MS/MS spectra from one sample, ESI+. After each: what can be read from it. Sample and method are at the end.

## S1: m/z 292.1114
strong (>30%): 102.0375 [C4H8NS+ loss of C10H10N2O2] 147.0916 [C9H11N2+ loss of C5H7NO2S] 188.1182 [C11H14N3+ loss of C3H4O2S] 216.1130 [C12H14N3O+ loss of C2H4OS] 264.1165 [C13H18N3OS+ loss of CO]
medium (5-30%): 56.0501 [C3H6N+] 61.0113 [C2H5S+] 106.0655 [C7H8N+ loss of C7H10N2O2S] 141.0658 [C6H9N2O2+ loss of C8H9NS] 157.0759 [C10H9N2+ loss of C4H9NO2S] 233.0744 [C12H13N2OS+ loss of C2H5NO] 292.1120 [C14H18N3O2S+ (precursor)]
weak (<5%): 85.0764 123.0555 143.0636 159.0919 185.0709 218.8956
-> Likely formula C14H17N3O2S ([M+H]+, ion C14H18N3O2S+). Confidence 0.74. It comes off at 276 s.

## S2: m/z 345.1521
strong (>30%): 273.1308 [C11H22NaO6+ loss of C3H4O2] 345.1509 [C14H26NaO8+ (precursor)]
medium (5-30%): 273.1669 [C12H26NaO5+ loss of C2O3] 287.1479 [C12H24NaO6+ loss of C2H2O2]
weak (<5%): 95.0860 109.0648 119.0857 135.0807 171.1169 173.0960 209.0812 215.1256 225.1276 229.1234 239.1422 253.1594 281.1541 327.1599
-> Likely formula C14H26O8 ([M+Na]+, ion C14H26NaO8+). Confidence 0.83. It comes off at 277 s.
Chance of each structure for C14H26O8 [M+Na]+: C=COCCOCCOCCOCCOCCOCC(=O)O, p=8%; O=CCCOCCOCCOCCOCCOCCC(=O)O, p=8%; not listed, p=84%

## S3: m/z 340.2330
strong (>30%): 59.0498 [C3H7O+] 117.0549 [C5H9O3+] 141.0910 [C8H13O2+ loss of C7H21NO5]
medium (5-30%): 69.0705 [C5H9+] 73.0289 [C3H5O2+] 74.0970 [C4H12N+] 83.0862 [C6H11+] 89.0600 [C4H9O2+] 97.0654 [C6H9O+] 103.0760 [C5H11O2+] 115.0757 [C6H11O2+] 117.0909 [C6H13O2+] 131.0703 [C6H11O3+] 217.1095 247.1535 [C12H23O5+ loss of C3H11NO2] 305.1386
weak (<5%): 71.0499 [C4H7O+] 81.0702 [C6H9+]
-> Best ion formula, uncertain: C15H34NO7+. Confidence 0.59. It comes off at 278 s.
Chance of each structure for C15H33NO7 [M+H]+: COCCOCCOCCOCCOCCOCCOCCN, p=31%; not listed, p=69%

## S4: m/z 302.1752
strong (>30%): 135.0805 [C9H11O+ loss of C9H13NO2]
medium (5-30%): 56.0502 [C3H6N+] 74.0607 [C3H8NO+] 107.0495 [C7H7O+ loss of C11H17NO2] 267.1381 [C18H19O2+ loss of H2O + NH3] 302.1756 [C18H24NO3+ (precursor)]
weak (<5%): 133.0652 168.1020 241.1218 255.1379
-> Tentatively 4-[2-[4-(3-amino-2-hydroxypropoxy)phenyl]propan-2-yl]phenol, CC(C)(c1ccc(O)cc1)c1ccc(OCC(O)CN)cc1 (C18H23NO3, [M+H]+). Likely class: Benzene and substituted derivatives. Confidence 0.60. It comes off at 278 s.
Chance of each structure: 4-[2-[4-(3-amino-2-hydroxypropoxy)phenyl]propan-2-yl]phenol, CC(C)(c1ccc(O)cc1)c1ccc(OCC(O)CN)cc1 as [M+H]+, p=60%; 4-[2-[4-(oxiran-2-ylmethoxy)phenyl]propan-2-yl]phenol, CC(C)(c1ccc(O)cc1)c1ccc(OCC2CO2)cc1 as [M+NH4]+, p=3%; not listed, p=37%

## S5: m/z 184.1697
strong (>30%): 184.1695 [C11H22NO+ (precursor)]
medium (5-30%): 57.0706 [C4H9+ loss of C7H13NO] 127.1119 [C8H15O+ loss of C3H7N]
weak (<5%): 58.0658 [C3H8N+ loss of C8H14O] 67.0548 [C5H7+ loss of C6H15NO] 109.1015 [C8H13+ loss of C3H9NO] 128.1431 156.1380
-> Tentatively N-cyclopropyloctanamide, CCCCCCCC(=O)NC1CC1 (C11H21NO, [M+H]+). Confidence 0.68. It comes off at 279 s.
Chance of each structure for C11H21NO [M+H]+: N-cyclopropyloctanamide, CCCCCCCC(=O)NC1CC1, p=68%; not listed, p=32%

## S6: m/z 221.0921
strong (>30%): 56.0502 [C3H6N+ loss of C8H7NO3] 91.0581 92.0500 [C6H6N+ loss of C5H7NO3] 93.0579 [C6H7N+•] 94.0656 [C6H8N+ loss of C5H5NO3] 121.0762 [C7H9N2+ loss of C4H4O3] 161.0717 [C9H9N2O+ loss of C2H4O2]
medium (5-30%): 73.0476 74.0606 [C3H8NO+ loss of C8H5NO2] 102.0553 [C4H8NO2+ loss of C7H5NO] 105.0701 [C8H9+ loss of C3H4N2O3] 119.0856 [C9H11+ loss of C2H2N2O3] 133.1015 [C10H13+ loss of CN2O3] 161.0958 175.1119 185.0709 [C11H9N2O+ loss of 2 H2O] 203.0815 [C11H11N2O2+ loss of H2O] 221.0921 [C11H13N2O3+ (precursor)]
-> Likely formula C11H12N2O3 ([M+H]+, ion C11H13N2O3+). Confidence 0.84. It comes off at 279 s.

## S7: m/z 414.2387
strong (>30%): 98.0843 103.0393 [C4H7O3+] 265.1545 [C14H21N2O3+ loss of C9H11NO] 414.2387 [C23H32N3O4+ (precursor)]
medium (5-30%): 59.0499 [C3H7O+] 70.0658 [C4H8N+] 74.0970 [C4H12N+] 89.0604 97.0764 [C5H9N2+] 101.1077 [C5H13N2+] 113.1076 [C6H13N2+] 114.1156 117.0549 [C5H9O3+] 117.0908 [C6H13O2+] 147.0652 [C6H11O4+] 155.1179 [C8H15N2O+]
weak (<5%): 58.0658 [C3H8N+] 111.0923 [C6H11N2+]
-> Likely formula C23H31N3O4 ([M+H]+, ion C23H32N3O4+). Likely class: Phenol ethers. Confidence 1.00. It comes off at 281 s.
Chance of each structure for C23H31N3O4 [M+H]+: Cc1cccc(C)c1NC(=O)CN1CCN(CC(O)COc2ccccc2O)CC1, p=30%; Cc1cccc(C)c1NC(=O)CN1CCN(CC(O)COc2ccc(O)cc2)CC1 (in silico), p=5%; not listed, p=65%

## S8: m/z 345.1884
strong (>30%): 273.1305 [C11H22NaO6+ loss of C4H8O] 273.1667 [C12H26NaO5+ loss of C3H4O2] 345.1880 [C15H30NaO7+ (precursor)]
weak (<5%): 69.0342 109.0651 119.0858 123.0805 157.1010 161.0961 171.1164 197.0957 215.1251 239.1433 253.1227 281.1522 287.1451 299.1648 327.1240
-> Likely formula C15H30O7 ([M+Na]+, ion C15H30NaO7+). Confidence 0.73. It comes off at 282 s.
Chance of each structure for C15H30O7 [M+Na]+: CC(O)COC(C)COC(C)COC(C)COC(C)C(=O)O (in silico), p=16%; CC(O)COC(C)COC(C)COC(C)COCCC(=O)O, p=5%; not listed, p=79%

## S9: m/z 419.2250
strong (>30%): 419.2249 [C18H36NaO9+ (precursor)]
medium (5-30%): 57.0706 [C4H9+] 71.0862 [C5H11+] 85.1018 [C6H13+] 149.0232 [C8H5O3+] 361.2194 [C16H34NaO7+ loss of C2H2O2]
weak (<5%): 85.1067 99.0442 [C5H7O2+] 107.0854 [C8H11+] 109.0642 [C7H9O+] 119.0855 [C9H11+] 133.0652 [C9H9O+] 135.0804 [C9H11O+] 151.0757 [C9H11O2+] 177.0913 [C11H13O2+] 187.0759 [C12H11O2+] 241.1207 313.1416
-> Tentatively CC(C)(C)OC(=O)COCCOCCOCCOCCOCCOCCO (C18H36O9, [M+Na]+). Another ion of the same compound would help confirm this. Confidence 0.58. It comes off at 285 s.

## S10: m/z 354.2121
strong (>30%): 59.0498 [C3H7O+] 131.0704 [C6H11O3+]
medium (5-30%): 74.0970 103.0757 [C5H11O2+]
weak (<5%): 57.0341 [C3H5O+] 60.0529 72.0449 101.0599 103.0387 107.0852 115.0754 117.0910 [C6H13O2+] 138.0546 273.1493 303.3362 319.1140 319.1520 354.2071
-> Best ion formula, uncertain: C15H32NO8+. Confidence 0.70. It comes off at 287 s.

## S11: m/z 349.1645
strong (>30%): 97.0037 317.0678
medium (5-30%): 107.0858 [C8H11+] 109.0652 [C7H9O+] 145.1013 [C11H13+] 157.1011 [C12H13+ loss of C7H12O6] 161.0959 [C11H13O+ loss of C8H12O5] 175.0298 187.1114 [C13H15O+ loss of C6H10O5] 205.0401 215.1066 [C14H15O2+ loss of C5H10O4] 225.1264 230.0365 267.1371 271.1328 [C17H19O3+ loss of C2H6O3] 285.1490 [C18H21O3+ loss of CH2O2 + H2O] 331.1530 349.1697
-> Likely formula C19H24O6 ([M+H]+, ion C19H25O6+). Confidence 0.81. It comes off at 287 s.
Chance of each structure for C19H24O6 [M+H]+: Abyssomicin I, CC1CCC(=O)C2=C3OC4(C)C(C)CC3(OC2=O)C(C=CC1O)C4O, p=6%; Eurycomalactone, CC1=CC(=O)C(O)C2(C)C1CC(=O)C1(C)C3C(=O)OC(C3C)C(O)C12, p=3%; C=C(C)C1CC=C2C(=O)OC(CC3(C)CC(=O)C(CC(=O)C1)O3)C2O, p=3%; not listed, p=88%

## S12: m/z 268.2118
strong (>30%): 89.0602 [C4H9O2+ from *CCOCCO]
medium (5-30%): 55.0548 [C4H7+] 57.0705 [C4H9+ from *CCCC] 101.0963 [C6H13O+ from *CCOCCCC] 107.0704 [C4H11O3+ from *OCCOCCO] 133.0860 [C6H13O3+ from *CCOCCOCCO] 145.1221 [C8H17O2+ from *CCOCCOCCCC] 195.1230 [C8H19O5+ from *OCCOCCOCCOCCO] 251.1854 [C12H27O5+ loss of NH3]
weak (<5%): 59.0908 73.0651 [C4H9O+ from *OCCCC] 83.0859 87.0444 130.0859 151.1118 177.1117 227.0559 253.1201
-> Likely Tetraethyleneglycol monobutyl ether, CCCCOCCOCCOCCOCCO (C12H26O5, [M+NH4]+). Likely class: Organooxygen compounds. Confidence 0.89. It comes off at 288 s.
Chance of each structure for C12H26O5 [M+NH4]+: Tetraethyleneglycol monobutyl ether, CCCCOCCOCCOCCOCCO, p=89%; not listed, p=11%

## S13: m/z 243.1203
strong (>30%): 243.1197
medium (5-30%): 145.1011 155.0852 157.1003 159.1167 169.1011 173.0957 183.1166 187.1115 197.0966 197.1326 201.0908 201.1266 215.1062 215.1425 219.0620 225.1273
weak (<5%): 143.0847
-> Best ion formula, uncertain: C10H20NaO5+. Another ion of the same compound would help confirm this. It comes off at 288 s.

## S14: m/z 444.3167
strong (>30%): 89.0602 [C4H9O2+]
medium (5-30%): 59.0497 [C3H7O+] 74.0970 87.0445 [C4H7O2+] 97.0766 133.0861 [C6H13O3+] 177.1117 [C8H17O4+] 260.1748
weak (<5%): 98.0841 113.1073 115.0746 126.9098 131.0706 287.3341 303.3325 345.8089 385.7443
-> Best ion formula, uncertain: C20H46NO9+. Likely class: Organooxygen compounds. Confidence 0.75. It comes off at 289 s.

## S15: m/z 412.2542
strong (>30%): 103.0394 [C4H7O3+]
medium (5-30%): 59.0498 [C3H7O+] 74.0971 87.0446 [C4H7O2+] 115.0757 [C6H11O2+] 117.0547 [C5H9O3+] 119.0703 [C5H11O3+] 147.0653 [C6H11O4+]
weak (<5%): 57.0705 89.0601 97.0651 101.0599 107.0704 164.0703 182.0814 205.1064 331.1170 331.1557
-> Likely formula C18H34O9 ([M+NH4]+, ion C18H38NO9+). Likely class: Carboxylic acids and derivatives. Confidence 0.83. It comes off at 289 s.
Chance of each structure for C18H34O9 [M+NH4]+: CCOC(=O)COCCOCCOCCOCCOCC(=O)OC(C)(C)C, p=16%; CC(C)(C)OOC(=O)COCCOCCOCCOCC(=O)OC(C)(C)C (in silico), p=6%; not listed, p=78%

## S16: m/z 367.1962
strong (>30%): 59.0498 [C3H7O+] 117.0549 [C5H9O3+]
medium (5-30%): 73.0290 [C3H5O2+]
weak (<5%): 69.0342 71.0498 77.0604 81.0705 89.0603 95.0860 107.0859 109.0652 113.0603 119.0858 125.0603 131.0705 157.1014 171.1176 218.9263
-> Likely formula C16H30O9 ([M+H]+, ion C16H31O9+). Confidence 0.75. It comes off at 290 s.

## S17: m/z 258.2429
strong (>30%): 258.2428 [C15H32NO2+ (precursor)]
medium (5-30%): 55.0549 [C4H7+] 83.0498 [C5H7O+ loss of C10H25NO] 101.0601 [C5H9O2+ loss of C10H23N] 158.1903 [C10H24N+ loss of C5H8O2]
weak (<5%): 59.0496 [C3H7O+ loss of C12H25NO] 71.0864 [C5H11+ loss of C10H21NO2] 87.0446 [C4H7O2+ loss of C11H25N] 98.1051 100.1124 [C6H14N+ loss of C9H18O2] 101.1159 146.1171 [C7H16NO2+ loss of C8H16] 171.1573 188.1845 198.1364 224.0446 230.1191 240.1025
-> Likely formula C15H32NO2 ([M]+, ion C15H32NO2+). Confidence 0.75. It comes off at 290 s.
Chance of each structure for C15H32NO2 [M]+: CCCCCCCC[N+](C)(C)CCCCC(=O)O (in silico), p=20%; not listed, p=80%

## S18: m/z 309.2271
strong (>30%): 59.0498 [C3H7O+]
medium (5-30%): 57.0341 [C3H5O+] 81.0703 [C6H9+] 93.0701 [C7H9+] 95.0493 [C6H7O+] 95.0859 [C7H11+] 99.0442 [C5H7O2+] 105.0700 [C8H9+] 107.0856 [C8H11+] 117.0911 [C6H13O2+ loss of C9H20O4] 119.0855 [C9H11+ loss of C6H22O6] 121.0645 [C8H9O+ loss of C7H24O5] 123.0804 [C8H11O+ loss of C7H22O5] 135.0800 [C9H11O+ loss of C6H22O5] 137.0594 [C8H9O2+ loss of C7H24O4] 161.0960 [C11H13O+ loss of C4H20O5] 217.1223 231.1010
-> Likely formula C15H32O6 ([M+H]+, ion C15H33O6+). Confidence 0.83. It comes off at 291 s.
Chance of each structure for C15H32O6 [M+H]+: PPG (5), CC(O)COC(C)COC(C)COC(C)COC(C)CO, p=22%; not listed, p=78%

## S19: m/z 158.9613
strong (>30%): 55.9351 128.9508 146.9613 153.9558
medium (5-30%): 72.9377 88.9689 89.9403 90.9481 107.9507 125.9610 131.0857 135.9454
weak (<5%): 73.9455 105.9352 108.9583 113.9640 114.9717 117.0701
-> Likely inorganic or metal-containing ion. Confidence 0.80. It comes off at 291 s.

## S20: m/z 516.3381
strong (>30%): 87.0446 [C4H7O2+] 89.0602 [C4H9O2+] 133.0862 [C6H13O3+]
medium (5-30%): 73.0654 [C4H9O+] 74.0969 85.0652 [C5H9O+] 117.0907 [C6H13O2+] 129.0911 [C7H13O2+] 177.1119 [C8H17O4+] 218.9977 [C3H7O11+]
weak (<5%): 67.0549 [C5H7+] 103.0397 [C4H7O3+] 373.9279 399.3863
-> Tentatively C=CCOCCOCCOCCOCCOCCOCCOCCOCCOCCOCCO (C23H46O11, [M+NH4]+). Likely class: Organooxygen compounds. Confidence 0.59. It comes off at 292 s.
Chance of each structure for C23H46O11 [M+NH4]+: C=CCOCCOCCOCCOCCOCCOCCOCCOCCOCCOCCO, p=59%; not listed, p=41%

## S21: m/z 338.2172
strong (>30%): 59.0498 [C3H7O+] 131.0703 [C6H11O3+]
medium (5-30%): 103.0757 [C5H11O2+] 115.0756 [C6H11O2+]
weak (<5%): 57.0342 74.0970 75.0447 85.0654 97.0654 117.0910 189.1111 219.0578 264.1380 269.1032 323.1513
-> Best ion formula, uncertain: C15H32NO7+. Confidence 0.75. It comes off at 294 s.

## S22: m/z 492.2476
strong (>30%): 123.0112 [C3H7O3S+]
medium (5-30%): 74.0971 89.0602 [C4H9O2+] 141.0217 [C3H9O4S+] 167.0371 [C5H11O4S+] 211.0628 255.0895
weak (<5%): 59.0499 73.0653 87.0446 133.0862 141.0917 143.0818 303.3166
-> Best ion formula, uncertain: C19H42NO11S+. Confidence 0.66. It comes off at 295 s.
Chance of each structure for C19H38O11S [M+NH4]+: CC(C)(C)OC(=O)COCCOCCOCCOCCOCCOCCOS(C)(=O)=O (in silico), p=20%; not listed, p=80%

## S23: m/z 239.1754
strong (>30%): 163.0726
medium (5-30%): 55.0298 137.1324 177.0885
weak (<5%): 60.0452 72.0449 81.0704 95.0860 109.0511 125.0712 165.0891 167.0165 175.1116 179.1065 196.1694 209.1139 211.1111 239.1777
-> Best ion formula, uncertain: C13H23N2O2+. Another ion of the same compound would help confirm this. Much of the strong signal is not assigned to this ion. It comes off at 299 s.

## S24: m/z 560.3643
strong (>30%): 85.0654 [C5H9O+] 87.0446 [C4H7O2+] 89.0602 [C4H9O2+] 133.0860 [C6H13O3+]
medium (5-30%): 55.0550 [C4H7+] 59.0498 [C3H7O+] 67.0550 [C5H7+] 73.0652 [C4H9O+] 74.0968 81.0707 [C6H9+] 103.0391 [C4H7O3+] 117.0909 [C6H13O2+] 129.0908 [C7H13O2+] 177.1125 [C8H17O4+] 192.8438 233.1317 267.2091 303.3282
-> The ion is C25H54NO12+. Likely class: Organooxygen compounds. This scan alone may not settle the call. Confidence 0.96. It comes off at 301 s.

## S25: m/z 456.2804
strong (>30%): 74.0970 103.0393 [C4H7O3+]
medium (5-30%): 59.0498 [C3H7O+] 87.0444 [C4H7O2+] 89.0600 [C4H9O2+] 115.0755 [C6H11O2+] 163.0963 [C7H15O4+]
weak (<5%): 57.0705 85.0649 [C5H9O+] 93.0702 97.0650 [C6H9O+] 103.0760 109.0652 147.0649 [C6H11O4+] 191.0909 279.1349 325.3991 456.2738
-> Best ion formula, uncertain: C20H42NO10+. Likely class: Carboxylic acids and derivatives. Confidence 0.78. It comes off at 302 s.

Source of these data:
Source given for the study: environmental samples
MS platform: Q Exactive HF
Preparation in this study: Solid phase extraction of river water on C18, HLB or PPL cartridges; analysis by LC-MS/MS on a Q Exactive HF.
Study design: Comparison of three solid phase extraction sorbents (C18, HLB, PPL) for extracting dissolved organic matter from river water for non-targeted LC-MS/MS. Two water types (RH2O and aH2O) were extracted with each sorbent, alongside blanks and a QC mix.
Sample: material: river water dissolved organic matter; extract: PPL solid phase extraction
Project: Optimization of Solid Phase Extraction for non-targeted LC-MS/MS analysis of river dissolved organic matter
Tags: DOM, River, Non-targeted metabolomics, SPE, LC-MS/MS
